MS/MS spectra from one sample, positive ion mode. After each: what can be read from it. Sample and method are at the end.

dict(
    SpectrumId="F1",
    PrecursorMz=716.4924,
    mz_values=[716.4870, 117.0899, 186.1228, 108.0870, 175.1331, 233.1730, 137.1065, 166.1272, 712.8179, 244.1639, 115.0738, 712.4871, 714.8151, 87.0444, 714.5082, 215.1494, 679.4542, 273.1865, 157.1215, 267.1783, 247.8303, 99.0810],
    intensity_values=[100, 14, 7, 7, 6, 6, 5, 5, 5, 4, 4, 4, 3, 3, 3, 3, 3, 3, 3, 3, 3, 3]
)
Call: Low-mass fragments fit 137.1065 C8H13N2+, 87.0444 C4H7O2+. No formula scored well. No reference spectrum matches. Retention 570 s.

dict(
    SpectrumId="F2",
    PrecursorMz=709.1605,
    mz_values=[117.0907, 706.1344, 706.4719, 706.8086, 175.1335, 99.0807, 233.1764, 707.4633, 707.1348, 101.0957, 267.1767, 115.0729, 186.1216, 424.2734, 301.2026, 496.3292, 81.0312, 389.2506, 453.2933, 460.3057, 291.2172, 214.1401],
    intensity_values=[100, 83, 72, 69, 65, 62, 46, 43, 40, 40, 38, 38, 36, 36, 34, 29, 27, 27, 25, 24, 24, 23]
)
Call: Low-mass fragments fit 117.0907 C6H13O2+, 101.0957 C6H13O+, 99.0807 C6H11O+. No formula scored well. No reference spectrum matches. Retention 572 s.

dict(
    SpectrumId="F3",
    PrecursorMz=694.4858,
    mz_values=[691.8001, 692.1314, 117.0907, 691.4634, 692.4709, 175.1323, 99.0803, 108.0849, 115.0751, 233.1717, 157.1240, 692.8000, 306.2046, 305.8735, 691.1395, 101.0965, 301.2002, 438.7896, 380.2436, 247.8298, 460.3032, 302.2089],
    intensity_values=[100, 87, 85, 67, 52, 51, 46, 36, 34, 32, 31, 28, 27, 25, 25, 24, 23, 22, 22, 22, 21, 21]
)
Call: Low-mass fragments fit 117.0907 C6H13O2+, 115.0751 C6H11O2+, 101.0965 C6H13O+, 99.0803 C6H11O+. No formula scored well. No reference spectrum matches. Retention 574 s.

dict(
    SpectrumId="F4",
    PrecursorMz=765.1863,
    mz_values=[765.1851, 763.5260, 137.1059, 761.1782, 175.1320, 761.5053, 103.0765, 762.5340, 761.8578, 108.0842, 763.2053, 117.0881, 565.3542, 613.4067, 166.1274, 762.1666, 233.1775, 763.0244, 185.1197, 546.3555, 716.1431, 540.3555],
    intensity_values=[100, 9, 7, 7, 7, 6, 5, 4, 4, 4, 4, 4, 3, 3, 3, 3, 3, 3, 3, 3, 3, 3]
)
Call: Ion formula probably C32H38NaO20+. This scan alone may not settle the call. Retention 577 s.

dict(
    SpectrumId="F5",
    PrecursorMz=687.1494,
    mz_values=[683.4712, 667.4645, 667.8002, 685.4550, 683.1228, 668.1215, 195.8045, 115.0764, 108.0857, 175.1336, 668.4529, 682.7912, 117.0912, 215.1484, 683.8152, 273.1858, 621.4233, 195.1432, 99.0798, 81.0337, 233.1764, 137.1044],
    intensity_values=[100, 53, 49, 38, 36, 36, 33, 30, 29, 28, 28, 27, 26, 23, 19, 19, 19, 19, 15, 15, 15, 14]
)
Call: Low-mass fragments fit 117.0912 C6H13O2+, 81.0337 C5H5O+. No formula scored well. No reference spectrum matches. Retention 575 s.

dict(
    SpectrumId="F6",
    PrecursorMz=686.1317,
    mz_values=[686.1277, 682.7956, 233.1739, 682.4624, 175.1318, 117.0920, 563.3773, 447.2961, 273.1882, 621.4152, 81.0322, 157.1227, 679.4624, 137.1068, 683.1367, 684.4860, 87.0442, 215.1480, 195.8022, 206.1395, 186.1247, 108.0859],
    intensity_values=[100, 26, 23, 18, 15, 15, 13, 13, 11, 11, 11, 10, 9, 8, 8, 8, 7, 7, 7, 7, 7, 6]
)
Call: Low-mass fragments fit 137.1068 C8H13N2+, 87.0442 C4H7O2+. No formula scored well. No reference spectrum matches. Retention 581 s.

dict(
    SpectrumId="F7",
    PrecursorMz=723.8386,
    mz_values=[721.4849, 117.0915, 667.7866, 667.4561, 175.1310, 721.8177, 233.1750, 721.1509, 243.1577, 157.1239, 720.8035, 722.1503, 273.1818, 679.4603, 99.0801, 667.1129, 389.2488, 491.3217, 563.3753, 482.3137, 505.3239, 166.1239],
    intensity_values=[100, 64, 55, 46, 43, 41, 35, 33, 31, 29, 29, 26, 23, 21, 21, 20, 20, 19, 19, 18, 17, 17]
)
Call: Low-mass fragments fit 99.0801 C6H11O+. No formula scored well. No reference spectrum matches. Retention 568 s.

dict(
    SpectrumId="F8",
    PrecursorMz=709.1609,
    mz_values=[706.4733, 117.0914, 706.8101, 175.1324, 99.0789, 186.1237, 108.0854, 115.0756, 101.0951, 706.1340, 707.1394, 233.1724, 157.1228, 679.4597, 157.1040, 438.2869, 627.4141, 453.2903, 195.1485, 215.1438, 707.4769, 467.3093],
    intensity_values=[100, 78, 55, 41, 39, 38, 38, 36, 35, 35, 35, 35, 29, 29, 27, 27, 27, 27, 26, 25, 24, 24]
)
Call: Low-mass fragments fit 117.0914 C6H13O2+, 115.0756 C6H11O2+. No formula scored well. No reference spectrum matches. Retention 573 s.

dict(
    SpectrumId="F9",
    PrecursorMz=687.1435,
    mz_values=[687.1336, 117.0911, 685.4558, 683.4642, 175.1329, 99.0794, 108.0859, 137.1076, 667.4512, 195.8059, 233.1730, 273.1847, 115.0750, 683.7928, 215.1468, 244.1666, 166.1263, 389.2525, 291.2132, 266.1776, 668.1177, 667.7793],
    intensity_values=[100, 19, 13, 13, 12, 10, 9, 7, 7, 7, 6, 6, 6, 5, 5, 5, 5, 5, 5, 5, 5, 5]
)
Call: Low-mass fragments fit 137.1076 C8H13N2+, 117.0911 C6H13O2+, 115.0750 C6H11O2+. No formula scored well. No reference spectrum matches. Retention 578 s.

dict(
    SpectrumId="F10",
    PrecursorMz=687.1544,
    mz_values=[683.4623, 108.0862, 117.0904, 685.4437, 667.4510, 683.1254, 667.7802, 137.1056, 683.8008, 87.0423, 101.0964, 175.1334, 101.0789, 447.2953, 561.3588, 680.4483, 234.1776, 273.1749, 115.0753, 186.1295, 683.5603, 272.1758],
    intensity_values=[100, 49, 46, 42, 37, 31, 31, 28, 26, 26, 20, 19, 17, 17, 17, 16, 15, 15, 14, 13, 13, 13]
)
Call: Low-mass fragments fit 115.0753 C6H11O2+, 101.0964 C6H13O+. No formula scored well. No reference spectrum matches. Retention 576 s.

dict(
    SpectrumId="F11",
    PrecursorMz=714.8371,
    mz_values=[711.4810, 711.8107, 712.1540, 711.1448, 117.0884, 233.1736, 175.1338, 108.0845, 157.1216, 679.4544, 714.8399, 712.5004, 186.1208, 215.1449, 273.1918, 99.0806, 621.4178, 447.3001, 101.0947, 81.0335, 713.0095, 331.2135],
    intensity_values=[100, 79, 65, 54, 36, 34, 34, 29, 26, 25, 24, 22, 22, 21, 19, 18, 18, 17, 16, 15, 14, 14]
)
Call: Low-mass fragments fit 99.0806 C6H11O+, 81.0335 C5H5O+. No formula scored well. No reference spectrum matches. Retention 573 s.

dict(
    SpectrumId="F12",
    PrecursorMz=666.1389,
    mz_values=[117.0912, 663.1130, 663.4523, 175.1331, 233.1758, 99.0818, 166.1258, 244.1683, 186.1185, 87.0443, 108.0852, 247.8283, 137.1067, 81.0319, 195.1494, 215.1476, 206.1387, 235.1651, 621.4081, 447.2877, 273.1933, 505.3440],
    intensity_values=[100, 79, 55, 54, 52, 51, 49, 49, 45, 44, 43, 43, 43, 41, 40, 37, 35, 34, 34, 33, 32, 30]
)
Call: Low-mass fragments fit 137.1067 C8H13N2+, 117.0912 C6H13O2+, 87.0443 C4H7O2+. No formula scored well. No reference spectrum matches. Retention 571 s.

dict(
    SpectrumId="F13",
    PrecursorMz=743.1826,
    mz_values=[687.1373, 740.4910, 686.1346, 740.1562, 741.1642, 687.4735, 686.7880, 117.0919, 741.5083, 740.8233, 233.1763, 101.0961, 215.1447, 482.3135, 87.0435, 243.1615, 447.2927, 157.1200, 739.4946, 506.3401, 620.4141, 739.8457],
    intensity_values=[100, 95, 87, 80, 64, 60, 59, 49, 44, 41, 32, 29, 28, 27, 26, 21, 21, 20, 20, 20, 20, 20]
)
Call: Low-mass fragments fit 101.0961 C6H13O+, 87.0435 C4H7O2+. No formula scored well. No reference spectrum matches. Retention 580 s.

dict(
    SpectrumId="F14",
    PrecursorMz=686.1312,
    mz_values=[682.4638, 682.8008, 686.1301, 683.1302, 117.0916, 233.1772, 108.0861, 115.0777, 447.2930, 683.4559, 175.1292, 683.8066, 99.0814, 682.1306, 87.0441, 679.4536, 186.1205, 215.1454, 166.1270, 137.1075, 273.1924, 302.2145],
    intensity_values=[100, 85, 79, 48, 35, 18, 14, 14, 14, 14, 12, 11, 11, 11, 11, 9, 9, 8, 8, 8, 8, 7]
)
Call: Low-mass fragments fit 137.1075 C8H13N2+, 87.0441 C4H7O2+. No formula scored well. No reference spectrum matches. Retention 579 s.

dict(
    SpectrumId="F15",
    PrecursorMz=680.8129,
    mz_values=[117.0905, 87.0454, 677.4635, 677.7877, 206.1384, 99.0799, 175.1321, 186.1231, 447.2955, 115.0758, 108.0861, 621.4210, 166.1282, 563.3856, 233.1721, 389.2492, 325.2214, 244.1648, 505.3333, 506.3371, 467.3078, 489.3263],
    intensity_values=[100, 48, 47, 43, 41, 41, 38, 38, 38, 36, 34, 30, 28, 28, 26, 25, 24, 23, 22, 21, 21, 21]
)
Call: Low-mass fragments fit 115.0758 C6H11O2+. No formula scored well. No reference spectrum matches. Retention 568 s.

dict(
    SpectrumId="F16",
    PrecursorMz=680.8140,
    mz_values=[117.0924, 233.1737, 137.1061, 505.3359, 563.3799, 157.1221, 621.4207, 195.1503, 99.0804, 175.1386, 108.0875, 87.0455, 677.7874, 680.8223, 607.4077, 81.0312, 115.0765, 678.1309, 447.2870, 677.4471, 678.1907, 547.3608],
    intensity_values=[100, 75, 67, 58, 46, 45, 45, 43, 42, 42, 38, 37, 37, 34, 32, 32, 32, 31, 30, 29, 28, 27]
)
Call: Low-mass fragments fit 157.1221 C9H17O2+, 99.0804 C6H11O+. No formula scored well. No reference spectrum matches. Retention 569 s.

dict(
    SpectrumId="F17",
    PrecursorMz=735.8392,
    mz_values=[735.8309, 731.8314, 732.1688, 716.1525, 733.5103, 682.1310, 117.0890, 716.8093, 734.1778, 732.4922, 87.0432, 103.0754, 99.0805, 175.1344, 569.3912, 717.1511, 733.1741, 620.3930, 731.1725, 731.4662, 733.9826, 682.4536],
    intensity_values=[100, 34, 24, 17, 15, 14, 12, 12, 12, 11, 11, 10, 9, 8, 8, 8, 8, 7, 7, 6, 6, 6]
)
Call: Low-mass fragments fit 103.0754 C5H11O2+, 99.0805 C6H11O+, 87.0432 C4H7O2+. No formula scored well. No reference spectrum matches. Retention 580 s.

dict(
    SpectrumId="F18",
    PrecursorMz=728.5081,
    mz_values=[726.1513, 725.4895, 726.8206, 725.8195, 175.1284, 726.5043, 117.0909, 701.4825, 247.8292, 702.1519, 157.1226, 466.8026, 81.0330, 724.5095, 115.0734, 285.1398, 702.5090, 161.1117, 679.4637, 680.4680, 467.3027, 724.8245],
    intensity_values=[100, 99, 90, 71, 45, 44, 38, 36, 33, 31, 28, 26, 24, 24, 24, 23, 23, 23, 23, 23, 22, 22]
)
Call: Low-mass fragments fit 157.1226 C9H17O2+, 117.0909 C6H13O2+. No formula scored well. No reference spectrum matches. Retention 583 s.

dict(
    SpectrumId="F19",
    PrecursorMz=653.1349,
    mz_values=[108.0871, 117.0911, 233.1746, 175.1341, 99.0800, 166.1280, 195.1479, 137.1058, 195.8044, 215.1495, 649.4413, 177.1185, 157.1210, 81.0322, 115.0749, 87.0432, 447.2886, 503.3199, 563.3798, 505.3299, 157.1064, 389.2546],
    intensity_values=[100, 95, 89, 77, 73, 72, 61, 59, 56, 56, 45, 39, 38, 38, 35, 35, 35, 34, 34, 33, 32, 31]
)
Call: Low-mass fragments fit 117.0911 C6H13O2+, 99.0800 C6H11O+, 87.0432 C4H7O2+. No formula scored well. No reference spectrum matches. Retention 570 s.

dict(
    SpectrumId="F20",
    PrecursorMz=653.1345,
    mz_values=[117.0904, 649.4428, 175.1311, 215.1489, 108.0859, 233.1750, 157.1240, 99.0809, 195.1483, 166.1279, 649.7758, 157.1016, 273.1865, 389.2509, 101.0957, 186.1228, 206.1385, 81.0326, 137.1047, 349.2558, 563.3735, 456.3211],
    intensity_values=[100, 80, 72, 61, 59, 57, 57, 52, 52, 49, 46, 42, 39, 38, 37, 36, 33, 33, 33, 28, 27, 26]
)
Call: Low-mass fragments fit 157.1016 C12H13+, 101.0957 C6H13O+, 99.0809 C6H11O+. No formula scored well. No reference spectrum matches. Retention 568 s.

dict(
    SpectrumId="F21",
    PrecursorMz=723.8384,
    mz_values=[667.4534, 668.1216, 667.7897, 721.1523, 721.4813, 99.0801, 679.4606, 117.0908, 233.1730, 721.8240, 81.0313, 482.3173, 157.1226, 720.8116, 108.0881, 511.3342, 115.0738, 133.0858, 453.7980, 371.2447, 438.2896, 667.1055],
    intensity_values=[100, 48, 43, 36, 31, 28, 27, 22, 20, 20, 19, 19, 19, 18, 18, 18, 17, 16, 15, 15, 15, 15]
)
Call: Low-mass fragments fit 157.1226 C9H17O2+, 133.0858 C6H13O3+, 117.0908 C6H13O2+, 99.0801 C6H11O+. Often a marker: 133.0858 (polyethylene glycol unit); isomers are possible. No formula scored well. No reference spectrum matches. Retention 569 s.

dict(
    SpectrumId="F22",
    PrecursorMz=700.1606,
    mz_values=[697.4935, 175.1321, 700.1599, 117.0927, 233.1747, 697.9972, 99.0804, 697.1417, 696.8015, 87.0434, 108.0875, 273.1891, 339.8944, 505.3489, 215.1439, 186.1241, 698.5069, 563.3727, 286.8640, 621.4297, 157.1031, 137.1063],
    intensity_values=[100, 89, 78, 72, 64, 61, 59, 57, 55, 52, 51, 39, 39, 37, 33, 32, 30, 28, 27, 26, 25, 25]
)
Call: Low-mass fragments fit 137.1063 C8H13N2+, 99.0804 C6H11O+, 87.0434 C4H7O2+. No formula scored well. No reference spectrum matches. Retention 579 s.
